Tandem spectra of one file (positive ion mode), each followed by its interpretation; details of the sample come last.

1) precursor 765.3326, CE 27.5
469.2594 999 C28H37O6+
157.1014 803 C12H13+
69.0343 791 C4H5O+
421.2371 694
209.1327 660 C16H17+
183.1169 646 C14H15+
307.2058 630 C22H27O+
325.2164 619 C22H29O2+
223.1481 598 C17H19+
119.0858 578 C9H11+
439.2482 551 C27H35O5+
195.1170 540 C15H15+
143.0858 507 C11H11+
171.1168 501 C13H15+
169.1012 496 C13H13+
105.0705 492 C8H9+
145.1012 488 C11H13+
197.1325 475 C15H17+
181.1013 450 C14H13+
107.0861 449 C8H11+
159.1169 427 C12H15+
371.2214 403
393.2429 399 C26H33O3+
133.1015 394 C10H13+
127.0392 385 C6H7O3+
207.1174 385 C16H15+
131.0858 370 C10H11+
221.1331 368 C17H17+
Annotation: Ion formula probably C38H53O16+.

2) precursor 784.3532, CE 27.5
213.1274 999 C15H17O+
171.1169 802 C13H15+
185.1327 736 C14H17+
83.0498 678 C5H7O+
200.1068 628 C13H14NO+
55.0551 609 C4H7+
684.3003 533
273.1473 529
183.1172 479 C14H15+
546.2480 454 C29H38O10+•
246.1127 448 C14H16NO3+
117.0702 431 C9H9+
199.1122 417 C14H15O+
157.1013 390 C12H13+
514.2230 378 C31H32NO6+
564.2585 351 C29H40O11+•
245.1541 335 C16H21O2+
274.1075 333 C15H16NO4+
119.0859 329 C9H11+
532.2321 329 C28H36O10+•
624.2799 306 C31H44O13+•
486.2295 284 C30H32NO5+
133.1011 273 C10H13+
131.0495 260 C9H7O+
518.2532 257 C28H38O9+•
114.0555 249 C5H8NO2+
652.2761 246 C35H42NO11+ (loss of C6H12O3)
143.0856 244 C11H11+
Annotation: Ion formula probably C41H54NO14+.

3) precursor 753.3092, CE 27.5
635.2828 999 C34H44NaO10+ (loss of C4H6O4)
693.2883 741 C36H46NaO12+ (loss of C2H4O2)
417.1883 192 C21H30NaO7+
213.1274 69 C15H17O+
83.0499 56 C5H7O+
636.2844 55
357.1682 41 C19H26NaO5+
Annotation: C38H50NaO14+; most likely C38H50O14 as [M+Na]+. No structure assigned.

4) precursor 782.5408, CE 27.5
91.0548 999 C7H7+
81.0706 854 C6H9+
67.0551 774 C5H7+
93.0704 742 C7H9+
79.0549 639 C6H7+
349.2373 626 C21H33O4+
131.0856 532 C10H11+
275.2005 521 C18H27O2+
105.0702 500 C8H9+
117.0701 493 C9H9+
95.0861 480 C7H11+
605.2755 466
133.1014 443 C10H13+
119.0859 410 C9H11+
145.1013 380 C11H13+
107.0859 324 C8H11+
121.1014 314 C9H13+
715.4764 273
545.2534 270
257.1905 238 C18H25O+
747.5046 234 C43H71O10+ (loss of H2O + NH3)
159.1171 233 C12H15+
135.1171 210 C10H15+
55.0551 202 C4H7+
331.2257 194
69.0708 193 C5H9+
147.1168 167 C11H15+
177.1270 154 C12H17O+
Annotation: C43H76NO11+; most likely C43H72O11 as [M+NH4]+. No structure assigned.

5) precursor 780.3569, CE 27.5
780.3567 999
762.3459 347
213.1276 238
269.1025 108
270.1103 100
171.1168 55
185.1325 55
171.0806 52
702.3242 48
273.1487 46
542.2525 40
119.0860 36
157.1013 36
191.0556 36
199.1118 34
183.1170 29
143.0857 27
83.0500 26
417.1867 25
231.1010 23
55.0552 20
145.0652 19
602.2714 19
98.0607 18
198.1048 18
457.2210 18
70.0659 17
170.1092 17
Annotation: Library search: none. No confident formula. By mass alone: 171.1168 C13H15+, 157.1013 C12H13+, 143.0857 C11H11+, 119.0860 C9H11+, 98.0607 C5H8NO+.

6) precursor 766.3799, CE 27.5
83.0499 999 C5H7O+
55.0552 907 C4H7+
766.3804 836 precursor
98.0607 609 C5H8NO+
566.2755 452 C32H40NO8+
666.3284 423 C37H48NO10+ (loss of C5H8O2)
171.1172 384 C13H15+
183.1169 334 C14H15+
488.2431 304 C30H34NO5+
506.2538 293 C30H36NO6+
213.1273 270 C15H17O+
202.1225 260 C13H16NO+
230.1181 258 C14H16NO2+
117.0703 244 C9H9+
119.0859 241 C9H11+
185.1325 239 C14H17+
157.1013 228 C12H13+
70.0660 212 C4H8N+
86.0608 212 C4H8NO+
248.1284 197 C14H18NO3+
470.2333 196 C30H32NO4+
548.2653 185 C32H38NO7+
91.0549 183 C7H7+
145.0649 178 C10H9O+
143.0856 175 C11H11+
259.1308 169
105.0704 160 C8H9+
133.1014 160 C10H13+
Annotation: Ion formula probably C42H56NO12+.

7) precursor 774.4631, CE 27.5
81.0342 999 C5H5O+
81.0706 836 C6H9+
559.3632 771
93.0705 746 C7H9+
79.0549 723 C6H7+
211.1330 706 C12H19O3+
67.0551 692 C5H7+
91.0549 660 C7H7+
479.3005 659 C27H43O7+
105.0704 621 C8H9+
285.1700 598 C15H25O5+
541.3528 587
193.1224 499 C12H17O2+
83.0863 493 C6H11+
119.0859 490 C9H11+
95.0862 454 C7H11+
107.0860 422 C8H11+
349.2370 420
95.0497 419 C6H7O+
55.0551 396 C4H7+
69.0707 383 C5H9+
267.1593 382 C15H23O4+
275.2010 377 C18H27O2+
131.0858 339 C10H11+
133.1014 327 C10H13+
85.0291 295 C4H5O2+
227.1281 291 C12H19O4+
147.1169 271 C11H15+
Annotation: C39H68NO14+; most likely C39H64O14 as [M+NH4]+. No structure assigned.

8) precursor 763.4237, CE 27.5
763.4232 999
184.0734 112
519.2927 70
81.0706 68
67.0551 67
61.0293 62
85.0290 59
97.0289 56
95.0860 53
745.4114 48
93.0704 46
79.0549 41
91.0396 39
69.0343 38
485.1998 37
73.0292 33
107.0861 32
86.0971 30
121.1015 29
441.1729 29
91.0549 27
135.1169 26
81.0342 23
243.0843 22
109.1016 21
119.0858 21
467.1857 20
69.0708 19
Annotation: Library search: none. No confident formula. By mass alone: 135.1169 C10H15+, 121.1015 C9H13+, 119.0858 C9H11+, 109.1016 C8H13+, 107.0861 C8H11+, 97.0289 C5H5O2+, 95.0860 C7H11+, 93.0704 C7H9+, 91.0549 C7H7+, 91.0396 C3H7O3+, 86.0971 C5H12N+, 85.0290 C4H5O2+, 81.0706 C6H9+, 81.0342 C5H5O+, 79.0549 C6H7+. Possible markers: 91.0549 (benzyl or tropylium).

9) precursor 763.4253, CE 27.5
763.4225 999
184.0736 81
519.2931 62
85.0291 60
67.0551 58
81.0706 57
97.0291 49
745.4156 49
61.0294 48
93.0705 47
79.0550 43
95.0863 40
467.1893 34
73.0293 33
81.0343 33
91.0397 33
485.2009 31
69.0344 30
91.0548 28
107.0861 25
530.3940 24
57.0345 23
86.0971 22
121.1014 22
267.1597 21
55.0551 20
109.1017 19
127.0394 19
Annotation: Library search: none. No confident formula. Precursor loses H2O to 745.4156. By mass alone: 127.0394 C6H7O3+, 121.1014 C9H13+, 109.1017 C8H13+, 107.0861 C8H11+, 97.0291 C5H5O2+, 95.0863 C7H11+, 93.0705 C7H9+, 91.0548 C7H7+, 91.0397 C3H7O3+, 86.0971 C5H12N+, 85.0291 C4H5O2+, 81.0706 C6H9+, 81.0343 C5H5O+. Possible markers: 91.0548 (benzyl or tropylium).

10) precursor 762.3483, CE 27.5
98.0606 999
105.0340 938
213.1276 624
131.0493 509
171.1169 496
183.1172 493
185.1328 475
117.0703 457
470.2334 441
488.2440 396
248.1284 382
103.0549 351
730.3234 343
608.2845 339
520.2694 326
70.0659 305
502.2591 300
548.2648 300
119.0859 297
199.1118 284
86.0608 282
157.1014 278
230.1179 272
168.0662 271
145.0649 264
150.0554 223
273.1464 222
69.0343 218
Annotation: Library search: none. No confident formula. Precursor loses CH4O to 730.3234. By mass alone: 171.1169 C13H15+, 168.0662 C8H10NO3+, 157.1014 C12H13+, 119.0859 C9H11+, 117.0703 C9H9+, 103.0549 C8H7+, 98.0606 C5H8NO+, 86.0608 C4H8NO+.

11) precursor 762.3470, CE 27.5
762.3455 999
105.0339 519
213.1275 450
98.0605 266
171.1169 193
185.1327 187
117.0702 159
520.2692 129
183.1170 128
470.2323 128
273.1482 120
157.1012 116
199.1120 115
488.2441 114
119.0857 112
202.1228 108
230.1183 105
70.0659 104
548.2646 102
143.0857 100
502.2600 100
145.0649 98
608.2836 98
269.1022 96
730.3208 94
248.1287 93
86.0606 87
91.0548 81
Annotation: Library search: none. No confident formula. Precursor loses CH4O to 730.3208. By mass alone: 171.1169 C13H15+, 157.1012 C12H13+, 143.0857 C11H11+, 119.0857 C9H11+, 117.0702 C9H9+, 98.0605 C5H8NO+, 91.0548 C7H7+, 86.0606 C4H8NO+. Possible markers: 91.0548 (benzyl or tropylium).

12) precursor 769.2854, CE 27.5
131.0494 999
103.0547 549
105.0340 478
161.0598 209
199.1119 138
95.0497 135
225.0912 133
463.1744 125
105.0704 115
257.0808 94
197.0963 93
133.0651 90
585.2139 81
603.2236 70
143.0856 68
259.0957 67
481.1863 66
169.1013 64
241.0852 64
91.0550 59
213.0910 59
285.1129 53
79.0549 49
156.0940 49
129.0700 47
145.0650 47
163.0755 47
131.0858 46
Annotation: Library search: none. No confident formula. By mass alone: 169.1013 C13H13+, 143.0856 C11H11+, 105.0704 C8H9+, 103.0547 C8H7+, 95.0497 C6H7O+, 91.0550 C7H7+.

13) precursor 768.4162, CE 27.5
503.3371 999 C30H47O6+
185.1327 214 C14H17+
85.0291 212 C4H5O2+
199.1484 172 C15H19+
145.1013 153 C11H13+
467.3159 148 C30H43O4+
485.3266 148 C30H45O5+
107.0860 120 C8H11+
95.0861 118 C7H11+
159.1170 109 C12H15+
119.0859 101 C9H11+
133.1014 98 C10H13+
157.1014 95 C12H13+
127.0393 94 C6H7O3+
105.0704 86 C8H9+
121.1015 84 C9H13+
131.0857 84 C10H11+
87.0083 83 C3H3O3+
187.1484 83 C14H19+
93.0705 79 C7H9+
143.0857 79 C11H11+
81.0706 76 C6H9+
97.0290 75 C5H5O2+
69.0343 71 C4H5O+
147.1169 70 C11H15+
173.1327 69 C13H17+
81.0342 68 C5H5O+
109.1016 66 C8H13+
Annotation: C39H62NO14+; most likely C39H58O14 as [M+NH4]+. No structure assigned.

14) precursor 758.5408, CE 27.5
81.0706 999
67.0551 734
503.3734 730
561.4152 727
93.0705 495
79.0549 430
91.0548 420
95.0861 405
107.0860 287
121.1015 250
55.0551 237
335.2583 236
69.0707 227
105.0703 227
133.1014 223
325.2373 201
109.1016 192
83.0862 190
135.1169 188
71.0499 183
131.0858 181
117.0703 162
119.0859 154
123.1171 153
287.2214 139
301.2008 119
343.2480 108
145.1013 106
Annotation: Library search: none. No confident formula. By mass alone: 145.1013 C11H13+, 135.1169 C10H15+, 133.1014 C10H13+, 131.0858 C10H11+, 123.1171 C9H15+, 121.1015 C9H13+, 119.0859 C9H11+, 117.0703 C9H9+, 109.1016 C8H13+, 107.0860 C8H11+, 105.0703 C8H9+, 95.0861 C7H11+, 93.0705 C7H9+, 91.0548 C7H7+, 83.0862 C6H11+, 81.0706 C6H9+, 79.0549 C6H7+. Possible markers: 91.0548 (benzyl or tropylium).

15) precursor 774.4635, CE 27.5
91.0548 999 C7H7+
81.0706 955 C6H9+
211.1328 952 C12H19O3+
285.1699 940 C15H25O5+
81.0342 910 C5H5O+
67.0551 887 C5H7+
79.0549 853 C6H7+
559.3632 757
105.0703 734 C8H9+
93.0705 708 C7H9+
193.1224 676 C12H17O2+
349.2372 602 C21H33O4+
107.0860 581 C8H11+
119.0859 571 C9H11+
479.3005 539 C27H43O7+
275.2004 530 C18H27O2+
69.0707 504 C5H9+
95.0861 488 C7H11+
83.0862 482 C6H11+
55.0551 476 C4H7+
95.0498 460 C6H7O+
131.0856 429 C10H11+
133.1013 420 C10H13+
267.1592 406 C15H23O4+
85.0291 388 C4H5O2+
147.1169 387 C11H15+
83.0498 343 C5H7O+
227.1279 324 C12H19O4+
Annotation: Ion formula probably C39H68NO14+.

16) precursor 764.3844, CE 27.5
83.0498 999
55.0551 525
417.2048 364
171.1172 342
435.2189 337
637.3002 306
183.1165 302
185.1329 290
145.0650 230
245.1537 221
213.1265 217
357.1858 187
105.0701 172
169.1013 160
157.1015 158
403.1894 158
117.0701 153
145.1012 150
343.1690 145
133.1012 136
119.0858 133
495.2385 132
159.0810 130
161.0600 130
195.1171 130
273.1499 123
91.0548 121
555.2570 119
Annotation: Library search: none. No confident formula. By mass alone: 171.1172 C13H15+, 169.1013 C13H13+, 157.1015 C12H13+, 145.1012 C11H13+, 133.1012 C10H13+, 119.0858 C9H11+, 117.0701 C9H9+, 105.0701 C8H9+, 91.0548 C7H7+, 83.0498 C5H7O+.

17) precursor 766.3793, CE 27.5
98.0606 999 C5H8NO+
83.0499 649 C5H7O+
648.3167 624 C37H46NO9+ (loss of C5H10O3)
548.2646 575 C32H38NO7+
488.2433 559 C30H34NO5+
55.0551 544 C4H7+
470.2330 399 C30H32NO4+
666.3271 392 C37H48NO10+ (loss of C5H8O2)
506.2542 329 C30H36NO6+
748.3690 326 C42H54NO11+ (loss of H2O)
213.1274 311 C15H17O+
70.0659 293 C4H8N+
117.0702 290 C9H9+
566.2756 278 C32H40NO8+
171.1171 244 C13H15+
199.1119 236 C14H15O+
150.0552 208 C8H8NO2+
230.1180 208 C14H16NO2+
248.1291 204 C14H18NO3+
86.0607 200 C4H8NO+
131.0856 168 C10H11+
442.2394 165 C29H32NO3+
185.1328 163 C14H17+
119.0859 155 C9H11+
133.1012 155 C10H13+
168.0655 150 C8H10NO3+
157.1014 147 C12H13+
183.1170 139 C14H15+
Annotation: Ion formula probably C42H56NO12+.

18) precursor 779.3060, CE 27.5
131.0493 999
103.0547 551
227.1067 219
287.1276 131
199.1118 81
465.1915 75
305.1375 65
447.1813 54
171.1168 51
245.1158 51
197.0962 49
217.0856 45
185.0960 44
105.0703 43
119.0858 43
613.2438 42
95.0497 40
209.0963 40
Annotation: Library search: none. No confident formula. By mass alone: 171.1168 C13H15+, 103.0547 C8H7+.

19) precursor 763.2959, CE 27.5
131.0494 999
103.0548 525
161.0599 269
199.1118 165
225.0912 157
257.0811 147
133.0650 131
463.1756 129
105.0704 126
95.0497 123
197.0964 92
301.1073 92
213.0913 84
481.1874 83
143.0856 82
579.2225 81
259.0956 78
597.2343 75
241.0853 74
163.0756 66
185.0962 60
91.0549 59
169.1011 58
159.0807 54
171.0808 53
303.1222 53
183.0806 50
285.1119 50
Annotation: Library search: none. No confident formula. By mass alone: 169.1011 C13H13+, 143.0856 C11H11+, 105.0704 C8H9+, 103.0548 C8H7+, 95.0497 C6H7O+, 91.0549 C7H7+.

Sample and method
Species named by the depositors: Melia azedarach
Mass spectrometer: Q Exactive
Data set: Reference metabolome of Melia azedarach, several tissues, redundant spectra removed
